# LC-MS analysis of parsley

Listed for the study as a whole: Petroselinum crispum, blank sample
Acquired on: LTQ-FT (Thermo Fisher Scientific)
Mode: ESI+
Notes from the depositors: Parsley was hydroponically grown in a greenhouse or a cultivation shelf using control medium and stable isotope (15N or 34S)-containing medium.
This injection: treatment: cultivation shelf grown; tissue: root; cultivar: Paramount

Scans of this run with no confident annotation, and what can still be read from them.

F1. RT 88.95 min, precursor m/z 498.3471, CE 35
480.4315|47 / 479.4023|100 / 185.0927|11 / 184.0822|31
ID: Best ion formula, uncertain: C24H51NO7P+. What was isolated is the M+2 isotope of that ion.

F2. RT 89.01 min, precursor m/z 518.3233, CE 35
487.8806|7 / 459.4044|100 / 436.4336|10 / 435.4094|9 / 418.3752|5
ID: Best ion formula, uncertain: C24H50NNaO7P+. Another ion of the same compound would help confirm this. Some main peaks are unassigned, so the spectrum may be mixed.

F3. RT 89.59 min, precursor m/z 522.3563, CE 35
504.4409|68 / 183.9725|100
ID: Composition C26H53NO7P+; not identified further. A better scan would help confirm this. Some main peaks are unassigned, so the spectrum may be mixed.

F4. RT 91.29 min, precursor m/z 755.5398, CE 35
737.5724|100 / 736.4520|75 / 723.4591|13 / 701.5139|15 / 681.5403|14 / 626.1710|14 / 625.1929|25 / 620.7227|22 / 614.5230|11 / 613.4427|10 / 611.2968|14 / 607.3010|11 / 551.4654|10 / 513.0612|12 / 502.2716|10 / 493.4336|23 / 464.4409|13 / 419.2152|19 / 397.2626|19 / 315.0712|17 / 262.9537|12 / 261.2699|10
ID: Precursor loses C2H2O3 to 681.5403, C2H8NO4P to 614.5230.

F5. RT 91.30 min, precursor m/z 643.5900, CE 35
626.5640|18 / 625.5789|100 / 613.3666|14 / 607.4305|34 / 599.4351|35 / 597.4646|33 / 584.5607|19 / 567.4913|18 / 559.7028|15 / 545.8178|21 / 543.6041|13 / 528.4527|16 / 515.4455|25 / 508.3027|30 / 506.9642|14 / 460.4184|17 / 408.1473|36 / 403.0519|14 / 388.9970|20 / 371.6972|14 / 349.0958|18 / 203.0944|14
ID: Precursor loses NH3 to 626.5640, H2O to 625.5789.

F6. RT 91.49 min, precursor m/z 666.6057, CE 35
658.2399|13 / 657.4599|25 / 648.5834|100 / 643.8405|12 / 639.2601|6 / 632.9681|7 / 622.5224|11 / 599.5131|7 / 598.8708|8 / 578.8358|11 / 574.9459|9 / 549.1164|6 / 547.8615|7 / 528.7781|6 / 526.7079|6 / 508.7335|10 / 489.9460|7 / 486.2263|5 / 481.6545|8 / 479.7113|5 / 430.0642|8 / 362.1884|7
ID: Reads as inorganic or metal-containing ion.

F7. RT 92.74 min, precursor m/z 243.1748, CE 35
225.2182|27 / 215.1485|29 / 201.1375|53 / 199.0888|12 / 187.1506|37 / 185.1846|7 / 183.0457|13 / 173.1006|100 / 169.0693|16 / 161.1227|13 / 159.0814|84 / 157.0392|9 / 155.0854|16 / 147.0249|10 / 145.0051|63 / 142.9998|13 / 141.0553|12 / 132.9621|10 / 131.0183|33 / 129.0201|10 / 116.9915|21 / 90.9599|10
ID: No confident match or formula.

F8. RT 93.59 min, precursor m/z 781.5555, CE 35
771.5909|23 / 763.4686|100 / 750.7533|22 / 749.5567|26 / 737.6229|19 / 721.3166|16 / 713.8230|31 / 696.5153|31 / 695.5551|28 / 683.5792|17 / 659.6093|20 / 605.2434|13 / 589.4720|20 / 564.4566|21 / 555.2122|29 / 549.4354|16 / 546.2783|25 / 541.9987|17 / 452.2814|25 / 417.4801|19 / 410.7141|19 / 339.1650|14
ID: Precursor loses C3H2O3 to 695.5551, H3PO4 to 683.5792.

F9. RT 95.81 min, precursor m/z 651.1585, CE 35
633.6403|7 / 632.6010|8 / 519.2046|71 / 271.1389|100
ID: Composition C29H31O17+; not identified further. A better scan would help confirm this.

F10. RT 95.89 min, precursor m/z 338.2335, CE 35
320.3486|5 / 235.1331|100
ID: Ranked ion formulas (unconfirmed): C19H32NO4+ (54% of fragment height).

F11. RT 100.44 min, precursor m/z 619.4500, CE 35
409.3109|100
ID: Best ion formula, uncertain: C39H59N2O4+. A better scan would help confirm this.
Peak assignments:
  409.3109 C28H41O2+

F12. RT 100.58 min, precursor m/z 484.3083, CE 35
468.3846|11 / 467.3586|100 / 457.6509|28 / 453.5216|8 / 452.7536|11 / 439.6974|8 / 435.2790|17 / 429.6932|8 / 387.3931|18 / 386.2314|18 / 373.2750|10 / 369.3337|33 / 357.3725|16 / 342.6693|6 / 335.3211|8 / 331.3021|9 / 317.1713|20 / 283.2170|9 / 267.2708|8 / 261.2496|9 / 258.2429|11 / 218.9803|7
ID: Best ion formula, uncertain: C26H46NO5S+. A better scan would help confirm this. Some main peaks are unassigned, so the spectrum may be mixed.

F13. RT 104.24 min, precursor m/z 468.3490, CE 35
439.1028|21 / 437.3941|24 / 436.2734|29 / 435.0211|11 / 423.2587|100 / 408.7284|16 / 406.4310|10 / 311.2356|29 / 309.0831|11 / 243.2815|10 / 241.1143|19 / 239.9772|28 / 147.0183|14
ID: Best ion formula, uncertain: C30H46NO3+. A better scan would help confirm this. Some main peaks are unassigned, so the spectrum may be mixed.

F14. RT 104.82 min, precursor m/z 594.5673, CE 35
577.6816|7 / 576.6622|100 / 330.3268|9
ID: Reads as inorganic or metal-containing ion. A better scan would help confirm this.

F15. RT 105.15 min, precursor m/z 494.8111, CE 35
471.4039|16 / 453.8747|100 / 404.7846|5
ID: Reads as inorganic or metal-containing ion.

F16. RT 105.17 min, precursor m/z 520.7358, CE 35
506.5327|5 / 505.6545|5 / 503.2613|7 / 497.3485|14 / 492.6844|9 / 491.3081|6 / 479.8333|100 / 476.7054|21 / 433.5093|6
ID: Reads as inorganic or metal-containing ion.

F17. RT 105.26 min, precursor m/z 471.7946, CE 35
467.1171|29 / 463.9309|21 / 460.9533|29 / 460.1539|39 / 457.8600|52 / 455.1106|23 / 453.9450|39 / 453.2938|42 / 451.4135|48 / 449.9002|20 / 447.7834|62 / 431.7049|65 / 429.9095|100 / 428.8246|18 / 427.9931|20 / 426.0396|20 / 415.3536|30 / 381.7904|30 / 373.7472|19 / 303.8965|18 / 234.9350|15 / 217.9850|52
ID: Reads as inorganic or metal-containing ion.

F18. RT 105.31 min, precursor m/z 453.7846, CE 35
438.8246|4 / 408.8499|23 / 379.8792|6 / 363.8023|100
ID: Reads as inorganic or metal-containing ion.

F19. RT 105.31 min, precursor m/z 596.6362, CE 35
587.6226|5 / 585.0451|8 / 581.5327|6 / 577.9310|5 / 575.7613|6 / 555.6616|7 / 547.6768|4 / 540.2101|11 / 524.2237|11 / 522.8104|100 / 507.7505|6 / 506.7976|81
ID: Reads as inorganic or metal-containing ion.

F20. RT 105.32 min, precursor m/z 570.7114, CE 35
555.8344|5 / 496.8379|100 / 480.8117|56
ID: Reads as inorganic or metal-containing ion.

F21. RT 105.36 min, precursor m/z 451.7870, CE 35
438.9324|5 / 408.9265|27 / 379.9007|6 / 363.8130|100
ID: Reads as inorganic or metal-containing ion. The spectrum may be mixed.

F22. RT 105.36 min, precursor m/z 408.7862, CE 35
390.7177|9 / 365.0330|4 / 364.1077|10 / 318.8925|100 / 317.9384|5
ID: Reads as inorganic or metal-containing ion. The spectrum may be mixed.
